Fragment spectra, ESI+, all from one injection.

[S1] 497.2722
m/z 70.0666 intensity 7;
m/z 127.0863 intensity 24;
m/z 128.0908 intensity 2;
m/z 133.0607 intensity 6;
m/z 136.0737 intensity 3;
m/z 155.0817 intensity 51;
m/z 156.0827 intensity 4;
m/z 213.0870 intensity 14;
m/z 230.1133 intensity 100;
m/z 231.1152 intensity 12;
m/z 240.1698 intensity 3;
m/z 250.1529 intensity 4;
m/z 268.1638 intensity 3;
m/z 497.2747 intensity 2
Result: Tentatively CCC(C)C(NC(=O)C1CCCN1C(=O)CN)C(=O)N1CCCC1C(=O)NC(CC(N)=O)C(=O)O or a related isomer (C22H36N6O7, [M+H]+). It comes off at 2.4 min.
Chance of each structure for C22H36N6O7 [M+H]+: CCC(C)C(NC(=O)C1CCCN1C(=O)CN)C(=O)N1CCCC1C(=O)NC(CC(N)=O)C(=O)O (0.30); CC(C)CC(NC(=O)C1CCCN1C(=O)CN)C(=O)N1CCCC1C(=O)NC(CC(N)=O)C(=O)O (in silico) (0.10); other (0.60)
Peak formulas, by exact mass: m/z 497.2747 precursor; m/z 230.1133 C9H16N3O4+; m/z 155.0817 C7H11N2O2+; m/z 133.0607 C4H9N2O3+; m/z 127.0863 C6H11N2O+

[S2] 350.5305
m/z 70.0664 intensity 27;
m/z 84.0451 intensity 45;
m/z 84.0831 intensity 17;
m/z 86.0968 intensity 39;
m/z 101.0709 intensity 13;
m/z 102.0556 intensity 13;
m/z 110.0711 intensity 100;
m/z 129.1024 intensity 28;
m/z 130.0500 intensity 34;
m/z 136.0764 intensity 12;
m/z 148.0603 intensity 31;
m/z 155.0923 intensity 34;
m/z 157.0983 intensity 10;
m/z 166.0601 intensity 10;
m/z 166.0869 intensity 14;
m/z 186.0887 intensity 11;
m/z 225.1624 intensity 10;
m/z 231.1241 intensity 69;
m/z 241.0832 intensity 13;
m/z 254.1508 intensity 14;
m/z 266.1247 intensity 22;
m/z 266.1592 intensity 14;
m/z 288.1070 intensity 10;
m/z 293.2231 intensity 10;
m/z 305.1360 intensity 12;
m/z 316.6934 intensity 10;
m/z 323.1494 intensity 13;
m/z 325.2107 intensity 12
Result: By mass alone: 130.0500 C5H8NO3+, 129.1024 C6H13N2O+, 102.0556 C4H8NO2+, 101.0709 C4H9N2O+, 86.0968 C5H12N+. It comes off at 2.3 min.

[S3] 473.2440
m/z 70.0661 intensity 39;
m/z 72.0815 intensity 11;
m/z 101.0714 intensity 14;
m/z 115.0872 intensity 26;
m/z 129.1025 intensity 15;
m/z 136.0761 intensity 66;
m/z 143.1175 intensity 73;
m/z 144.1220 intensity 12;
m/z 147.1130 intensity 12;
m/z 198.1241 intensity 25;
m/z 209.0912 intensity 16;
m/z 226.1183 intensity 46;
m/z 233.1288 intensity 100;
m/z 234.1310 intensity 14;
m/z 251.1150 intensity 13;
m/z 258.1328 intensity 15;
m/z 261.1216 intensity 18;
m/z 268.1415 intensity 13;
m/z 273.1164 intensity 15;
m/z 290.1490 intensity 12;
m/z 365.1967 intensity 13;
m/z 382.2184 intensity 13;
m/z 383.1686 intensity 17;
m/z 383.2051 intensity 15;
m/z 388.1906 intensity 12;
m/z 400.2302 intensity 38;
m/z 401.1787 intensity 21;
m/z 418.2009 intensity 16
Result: By mass alone: 136.0761 C8H10NO+, 129.1025 C6H13N2O+, 115.0872 C5H11N2O+, 101.0714 C4H9N2O+. It comes off at 2.5 min.

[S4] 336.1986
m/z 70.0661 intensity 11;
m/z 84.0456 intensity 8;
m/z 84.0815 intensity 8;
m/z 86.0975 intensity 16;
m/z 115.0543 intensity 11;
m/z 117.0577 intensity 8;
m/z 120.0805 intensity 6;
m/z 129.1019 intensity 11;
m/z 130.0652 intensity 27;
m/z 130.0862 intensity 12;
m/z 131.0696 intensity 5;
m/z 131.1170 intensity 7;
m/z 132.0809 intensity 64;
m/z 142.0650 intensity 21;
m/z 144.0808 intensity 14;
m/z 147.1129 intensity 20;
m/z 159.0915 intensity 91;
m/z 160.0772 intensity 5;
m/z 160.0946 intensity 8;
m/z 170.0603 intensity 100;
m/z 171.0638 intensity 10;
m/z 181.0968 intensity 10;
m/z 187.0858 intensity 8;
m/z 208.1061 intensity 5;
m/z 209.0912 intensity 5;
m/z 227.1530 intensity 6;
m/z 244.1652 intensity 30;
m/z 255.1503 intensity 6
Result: By mass alone: 144.0808 C10H10N+, 132.0809 C9H10N+, 130.0862 C6H12NO2+, 130.0652 C9H8N+, 129.1019 C6H13N2O+, 120.0805 C8H10N+, 115.0543 C9H7+. It comes off at 2.6 min.

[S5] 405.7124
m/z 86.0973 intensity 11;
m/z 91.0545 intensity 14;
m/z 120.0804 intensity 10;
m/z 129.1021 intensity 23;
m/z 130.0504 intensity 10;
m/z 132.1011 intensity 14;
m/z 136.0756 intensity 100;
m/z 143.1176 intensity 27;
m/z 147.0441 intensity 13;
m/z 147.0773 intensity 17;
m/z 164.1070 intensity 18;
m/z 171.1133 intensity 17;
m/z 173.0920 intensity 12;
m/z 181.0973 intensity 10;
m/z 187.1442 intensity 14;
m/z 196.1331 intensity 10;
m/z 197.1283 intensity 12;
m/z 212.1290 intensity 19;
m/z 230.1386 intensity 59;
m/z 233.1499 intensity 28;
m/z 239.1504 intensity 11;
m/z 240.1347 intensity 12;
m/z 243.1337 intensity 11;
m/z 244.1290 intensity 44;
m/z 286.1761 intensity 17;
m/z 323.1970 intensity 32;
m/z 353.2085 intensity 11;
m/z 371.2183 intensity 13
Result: By mass alone: 164.1070 C10H14NO+, 143.1176 C7H15N2O+, 136.0756 C8H10NO+, 130.0504 C5H8NO3+, 129.1021 C6H13N2O+, 120.0804 C8H10N+, 91.0545 C7H7+. It comes off at 2.6 min.

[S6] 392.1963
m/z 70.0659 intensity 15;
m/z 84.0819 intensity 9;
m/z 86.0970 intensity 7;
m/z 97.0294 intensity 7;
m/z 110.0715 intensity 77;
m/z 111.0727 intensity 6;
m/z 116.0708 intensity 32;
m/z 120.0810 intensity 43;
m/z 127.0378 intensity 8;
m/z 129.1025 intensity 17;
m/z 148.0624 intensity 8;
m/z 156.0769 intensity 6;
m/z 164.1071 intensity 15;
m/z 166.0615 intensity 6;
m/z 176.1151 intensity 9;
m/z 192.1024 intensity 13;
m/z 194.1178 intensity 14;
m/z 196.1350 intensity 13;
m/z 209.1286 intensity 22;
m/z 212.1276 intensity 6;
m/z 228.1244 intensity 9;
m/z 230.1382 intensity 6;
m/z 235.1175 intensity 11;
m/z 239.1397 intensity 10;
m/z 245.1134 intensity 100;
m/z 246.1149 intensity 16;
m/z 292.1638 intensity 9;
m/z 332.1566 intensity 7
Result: By mass alone: 164.1071 C10H14NO+, 129.1025 C6H13N2O+, 120.0810 C8H10N+, 116.0708 C5H10NO2+, 86.0970 C5H12N+. It comes off at 2.4 min.

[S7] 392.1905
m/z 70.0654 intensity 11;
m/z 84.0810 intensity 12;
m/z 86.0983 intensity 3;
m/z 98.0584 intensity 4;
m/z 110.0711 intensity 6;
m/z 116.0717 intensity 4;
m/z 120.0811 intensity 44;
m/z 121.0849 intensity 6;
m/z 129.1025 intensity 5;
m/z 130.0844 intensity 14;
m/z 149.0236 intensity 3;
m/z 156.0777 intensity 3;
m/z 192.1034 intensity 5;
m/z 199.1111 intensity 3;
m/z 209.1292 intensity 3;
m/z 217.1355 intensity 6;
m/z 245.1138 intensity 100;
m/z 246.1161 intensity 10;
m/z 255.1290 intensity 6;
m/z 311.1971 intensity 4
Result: By mass alone: 129.1025 C6H13N2O+, 120.0811 C8H10N+, 110.0711 C5H8N3+, 84.0810 C5H10N+, 70.0654 C4H8N+. It comes off at 2.4 min.

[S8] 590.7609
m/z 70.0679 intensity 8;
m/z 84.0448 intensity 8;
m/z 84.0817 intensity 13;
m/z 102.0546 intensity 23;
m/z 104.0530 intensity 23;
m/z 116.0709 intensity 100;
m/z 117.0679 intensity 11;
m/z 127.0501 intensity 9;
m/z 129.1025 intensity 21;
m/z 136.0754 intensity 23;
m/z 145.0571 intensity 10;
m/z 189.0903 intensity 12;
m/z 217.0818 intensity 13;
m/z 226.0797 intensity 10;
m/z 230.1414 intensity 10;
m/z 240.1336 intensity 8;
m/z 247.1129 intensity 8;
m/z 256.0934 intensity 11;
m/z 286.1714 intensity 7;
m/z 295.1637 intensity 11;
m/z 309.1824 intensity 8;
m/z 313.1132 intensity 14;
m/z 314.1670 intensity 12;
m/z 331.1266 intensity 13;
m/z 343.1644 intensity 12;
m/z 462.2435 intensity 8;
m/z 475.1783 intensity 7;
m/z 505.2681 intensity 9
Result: By mass alone: 136.0754 C8H10NO+, 129.1025 C6H13N2O+, 127.0501 C5H7N2O2+, 116.0709 C5H10NO2+, 102.0546 C4H8NO2+, 84.0448 C4H6NO+. It comes off at 2.2 min.

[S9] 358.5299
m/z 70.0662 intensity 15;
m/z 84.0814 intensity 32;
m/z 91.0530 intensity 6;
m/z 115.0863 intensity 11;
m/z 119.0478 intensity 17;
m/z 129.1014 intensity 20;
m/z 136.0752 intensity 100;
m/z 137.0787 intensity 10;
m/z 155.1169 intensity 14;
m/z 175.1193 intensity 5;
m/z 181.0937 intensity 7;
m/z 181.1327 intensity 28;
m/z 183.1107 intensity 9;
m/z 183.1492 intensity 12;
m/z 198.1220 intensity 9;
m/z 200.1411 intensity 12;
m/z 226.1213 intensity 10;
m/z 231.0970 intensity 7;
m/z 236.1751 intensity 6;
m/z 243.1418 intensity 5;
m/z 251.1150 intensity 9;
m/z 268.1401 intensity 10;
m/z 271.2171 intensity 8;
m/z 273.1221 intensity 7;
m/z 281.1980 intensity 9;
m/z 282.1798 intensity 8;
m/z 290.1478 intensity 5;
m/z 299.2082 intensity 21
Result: By mass alone: 115.0863 C5H11N2O+, 84.0814 C5H10N+. It comes off at 2.1 min.

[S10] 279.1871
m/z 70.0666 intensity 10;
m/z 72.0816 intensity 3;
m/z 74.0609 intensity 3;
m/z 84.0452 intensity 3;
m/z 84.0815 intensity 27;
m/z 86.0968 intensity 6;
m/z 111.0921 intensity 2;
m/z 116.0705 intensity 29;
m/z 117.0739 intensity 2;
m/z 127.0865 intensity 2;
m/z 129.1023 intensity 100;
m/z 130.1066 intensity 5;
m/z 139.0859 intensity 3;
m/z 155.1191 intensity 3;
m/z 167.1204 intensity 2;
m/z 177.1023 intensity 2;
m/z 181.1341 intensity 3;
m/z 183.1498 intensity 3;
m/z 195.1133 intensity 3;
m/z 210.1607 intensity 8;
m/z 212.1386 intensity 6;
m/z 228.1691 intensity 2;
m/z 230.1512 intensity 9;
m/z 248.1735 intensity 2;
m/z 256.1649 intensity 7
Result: By mass alone: 86.0968 C5H12N+. It comes off at 2.6 min.

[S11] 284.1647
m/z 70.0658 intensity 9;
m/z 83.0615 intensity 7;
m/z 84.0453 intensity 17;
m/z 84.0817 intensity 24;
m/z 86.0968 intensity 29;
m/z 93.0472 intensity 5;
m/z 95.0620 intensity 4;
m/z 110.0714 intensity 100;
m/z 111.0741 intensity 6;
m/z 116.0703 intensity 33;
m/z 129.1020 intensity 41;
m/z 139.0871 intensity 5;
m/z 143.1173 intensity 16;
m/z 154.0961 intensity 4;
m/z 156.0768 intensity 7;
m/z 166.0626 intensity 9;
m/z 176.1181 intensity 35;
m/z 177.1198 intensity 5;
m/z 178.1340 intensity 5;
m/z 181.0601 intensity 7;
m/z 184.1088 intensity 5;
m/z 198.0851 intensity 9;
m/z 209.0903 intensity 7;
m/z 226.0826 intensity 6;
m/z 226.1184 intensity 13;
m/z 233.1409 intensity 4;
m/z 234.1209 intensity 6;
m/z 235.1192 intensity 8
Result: By mass alone: 86.0968 C5H12N+, 70.0658 C4H8N+. It comes off at 2.3 min.

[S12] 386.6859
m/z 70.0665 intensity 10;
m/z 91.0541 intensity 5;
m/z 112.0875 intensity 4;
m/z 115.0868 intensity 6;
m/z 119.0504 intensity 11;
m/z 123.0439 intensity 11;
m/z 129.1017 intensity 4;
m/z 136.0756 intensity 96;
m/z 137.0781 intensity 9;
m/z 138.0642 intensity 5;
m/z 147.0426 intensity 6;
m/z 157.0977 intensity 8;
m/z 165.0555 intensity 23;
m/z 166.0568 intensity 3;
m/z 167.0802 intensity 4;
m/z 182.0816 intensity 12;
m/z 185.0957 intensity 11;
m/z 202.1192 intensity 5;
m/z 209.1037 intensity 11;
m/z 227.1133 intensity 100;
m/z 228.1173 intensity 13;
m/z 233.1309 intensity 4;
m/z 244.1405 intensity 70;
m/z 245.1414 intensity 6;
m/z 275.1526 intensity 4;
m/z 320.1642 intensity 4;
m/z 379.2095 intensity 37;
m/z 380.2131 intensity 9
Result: By mass alone: 136.0756 C8H10NO+, 123.0439 C7H7O2+, 115.0868 C5H11N2O+. It comes off at 2.5 min.

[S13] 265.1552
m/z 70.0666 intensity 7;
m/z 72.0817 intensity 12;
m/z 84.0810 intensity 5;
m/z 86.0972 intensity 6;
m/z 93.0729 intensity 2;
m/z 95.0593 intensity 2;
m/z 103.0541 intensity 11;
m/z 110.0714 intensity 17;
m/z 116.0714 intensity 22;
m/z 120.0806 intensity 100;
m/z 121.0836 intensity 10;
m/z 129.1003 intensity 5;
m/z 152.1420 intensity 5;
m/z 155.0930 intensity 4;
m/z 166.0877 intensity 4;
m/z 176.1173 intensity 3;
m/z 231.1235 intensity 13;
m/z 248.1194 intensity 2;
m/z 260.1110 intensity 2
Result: Ion C14H21N2O3+, likely [M+H]+ of C14H20N2O3; structure open. It comes off at 2.2 min.
Chance of each structure for C14H20N2O3 [M+H]+: Valylphenylalanine, CC(C)C(N)C(=O)NC(Cc1ccccc1)C(=O)O (0.05); Phenylalanylvaline, CC(C)C(NC(=O)C(N)Cc1ccccc1)C(=O)O (0.05); other (0.90)
Peak formulas, by exact mass: m/z 120.0806 C8H10N+; m/z 103.0541 C8H7+; m/z 86.0972 C5H12N+; m/z 84.0810 C5H10N+

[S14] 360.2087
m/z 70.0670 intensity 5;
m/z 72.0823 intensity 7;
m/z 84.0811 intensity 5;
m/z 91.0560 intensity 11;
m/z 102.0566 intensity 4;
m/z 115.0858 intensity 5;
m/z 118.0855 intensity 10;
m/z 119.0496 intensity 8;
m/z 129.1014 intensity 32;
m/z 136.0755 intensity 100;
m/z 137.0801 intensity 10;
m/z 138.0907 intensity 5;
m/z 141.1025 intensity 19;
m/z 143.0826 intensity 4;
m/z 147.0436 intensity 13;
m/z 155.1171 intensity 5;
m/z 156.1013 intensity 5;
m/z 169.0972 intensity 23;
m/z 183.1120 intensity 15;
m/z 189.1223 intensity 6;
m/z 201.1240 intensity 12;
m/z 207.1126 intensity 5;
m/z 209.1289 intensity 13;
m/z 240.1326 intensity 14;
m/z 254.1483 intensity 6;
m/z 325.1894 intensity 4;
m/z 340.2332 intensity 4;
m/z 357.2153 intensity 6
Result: By mass alone: 141.1025 C7H13N2O+, 136.0755 C8H10NO+, 118.0855 C5H12NO2+, 115.0858 C5H11N2O+. It comes off at 2.4 min.

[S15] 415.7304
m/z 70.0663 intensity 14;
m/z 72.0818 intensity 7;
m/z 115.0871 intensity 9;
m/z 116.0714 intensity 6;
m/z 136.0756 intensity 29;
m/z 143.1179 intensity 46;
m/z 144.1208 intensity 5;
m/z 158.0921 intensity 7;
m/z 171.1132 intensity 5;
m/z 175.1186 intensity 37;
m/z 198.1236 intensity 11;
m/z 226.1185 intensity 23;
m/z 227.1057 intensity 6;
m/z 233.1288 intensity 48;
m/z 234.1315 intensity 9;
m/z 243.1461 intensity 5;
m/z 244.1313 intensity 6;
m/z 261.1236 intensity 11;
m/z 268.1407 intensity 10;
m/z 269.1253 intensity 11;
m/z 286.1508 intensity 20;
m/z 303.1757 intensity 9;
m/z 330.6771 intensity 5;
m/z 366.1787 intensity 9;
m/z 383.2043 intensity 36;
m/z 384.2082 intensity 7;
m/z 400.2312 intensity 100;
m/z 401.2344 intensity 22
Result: By mass alone: 158.0921 C6H12N3O2+, 143.1179 C7H15N2O+, 136.0756 C8H10NO+, 115.0871 C5H11N2O+. It comes off at 2.5 min.

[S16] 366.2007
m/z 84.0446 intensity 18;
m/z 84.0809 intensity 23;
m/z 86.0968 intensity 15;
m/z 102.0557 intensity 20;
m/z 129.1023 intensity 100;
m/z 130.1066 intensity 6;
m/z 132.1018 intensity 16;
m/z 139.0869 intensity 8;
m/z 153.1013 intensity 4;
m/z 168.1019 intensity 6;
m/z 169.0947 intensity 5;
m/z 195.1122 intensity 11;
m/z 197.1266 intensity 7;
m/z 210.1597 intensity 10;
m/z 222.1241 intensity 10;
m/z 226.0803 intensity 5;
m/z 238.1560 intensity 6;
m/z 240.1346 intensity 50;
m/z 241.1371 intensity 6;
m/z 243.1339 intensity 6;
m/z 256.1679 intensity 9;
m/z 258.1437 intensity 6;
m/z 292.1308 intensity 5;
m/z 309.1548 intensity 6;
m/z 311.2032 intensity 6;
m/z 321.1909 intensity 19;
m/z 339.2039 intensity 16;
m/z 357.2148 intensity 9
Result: By mass alone: 139.0869 C7H11N2O+, 132.1018 C6H14NO2+, 129.1023 C6H13N2O+, 86.0968 C5H12N+, 84.0809 C5H10N+, 84.0446 C4H6NO+. It comes off at 2.3 min.

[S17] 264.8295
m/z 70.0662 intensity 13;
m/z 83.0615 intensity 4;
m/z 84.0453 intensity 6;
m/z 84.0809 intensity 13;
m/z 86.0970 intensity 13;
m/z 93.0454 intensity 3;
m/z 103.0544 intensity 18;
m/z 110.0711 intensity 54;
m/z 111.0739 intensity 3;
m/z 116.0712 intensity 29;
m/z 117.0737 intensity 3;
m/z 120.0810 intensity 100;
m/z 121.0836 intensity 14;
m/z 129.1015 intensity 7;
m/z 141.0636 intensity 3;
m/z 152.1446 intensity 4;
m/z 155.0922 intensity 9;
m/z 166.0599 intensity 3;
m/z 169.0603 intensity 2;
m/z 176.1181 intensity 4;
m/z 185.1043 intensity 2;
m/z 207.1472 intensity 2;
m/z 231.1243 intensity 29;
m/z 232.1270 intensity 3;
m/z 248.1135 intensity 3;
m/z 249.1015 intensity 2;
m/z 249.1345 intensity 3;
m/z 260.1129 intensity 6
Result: Not annotated. It comes off at 2.3 min.

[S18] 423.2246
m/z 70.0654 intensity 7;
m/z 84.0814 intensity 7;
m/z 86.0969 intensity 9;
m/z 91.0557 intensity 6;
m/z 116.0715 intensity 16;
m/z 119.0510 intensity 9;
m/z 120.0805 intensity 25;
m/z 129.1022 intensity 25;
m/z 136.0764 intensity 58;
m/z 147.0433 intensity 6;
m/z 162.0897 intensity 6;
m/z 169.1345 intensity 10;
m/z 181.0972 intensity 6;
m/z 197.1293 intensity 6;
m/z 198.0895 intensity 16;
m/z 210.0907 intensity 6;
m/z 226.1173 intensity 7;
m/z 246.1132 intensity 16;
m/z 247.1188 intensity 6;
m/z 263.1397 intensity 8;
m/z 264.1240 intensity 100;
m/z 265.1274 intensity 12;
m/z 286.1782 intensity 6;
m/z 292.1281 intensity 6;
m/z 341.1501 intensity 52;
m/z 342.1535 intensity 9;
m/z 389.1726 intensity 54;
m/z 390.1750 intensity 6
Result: Ion C20H31N4O6+, likely [M+H]+ of C20H30N4O6; structure open. This scan alone may not settle the call. It comes off at 2.6 min.
Peak formulas, by exact mass: m/z 341.1501 C19H21N2O4+ (CH10N2O2 lost); m/z 292.1281 C14H18N3O4+; m/z 264.1240 C17H16N2O+•; m/z 263.1397 C14H19N2O3+; m/z 246.1132 C14H16NO3+; m/z 226.1173 C10H16N3O3+; m/z 210.0907 C14H12NO+; m/z 198.0895 C11H10N4+•; m/z 181.0972 C9H13N2O2+; m/z 147.0433 C9H7O2+; m/z 136.0764 C8H10NO+; m/z 129.1022 C6H13N2O+; m/z 120.0805 C8H10N+; m/z 86.0969 C5H12N+; m/z 84.0814 C5H10N+; m/z 70.0654 C4H8N+

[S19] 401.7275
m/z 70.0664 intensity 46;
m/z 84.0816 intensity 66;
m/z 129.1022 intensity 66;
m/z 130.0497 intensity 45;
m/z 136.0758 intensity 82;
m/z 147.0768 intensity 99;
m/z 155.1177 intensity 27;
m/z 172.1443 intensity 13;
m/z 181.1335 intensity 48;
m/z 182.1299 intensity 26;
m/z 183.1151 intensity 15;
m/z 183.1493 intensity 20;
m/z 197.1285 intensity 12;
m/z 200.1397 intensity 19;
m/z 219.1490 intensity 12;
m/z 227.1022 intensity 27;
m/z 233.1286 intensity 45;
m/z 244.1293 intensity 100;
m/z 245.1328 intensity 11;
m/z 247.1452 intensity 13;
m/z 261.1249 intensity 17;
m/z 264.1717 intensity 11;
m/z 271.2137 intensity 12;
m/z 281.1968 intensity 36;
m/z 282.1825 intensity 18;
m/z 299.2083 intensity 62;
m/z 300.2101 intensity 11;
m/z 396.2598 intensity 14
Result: By mass alone: 155.1177 C8H15N2O+, 136.0758 C8H10NO+, 130.0497 C5H8NO3+, 129.1022 C6H13N2O+. It comes off at 2.5 min.

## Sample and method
Sample origin: Mus musculus
Acquired on: impact
Method: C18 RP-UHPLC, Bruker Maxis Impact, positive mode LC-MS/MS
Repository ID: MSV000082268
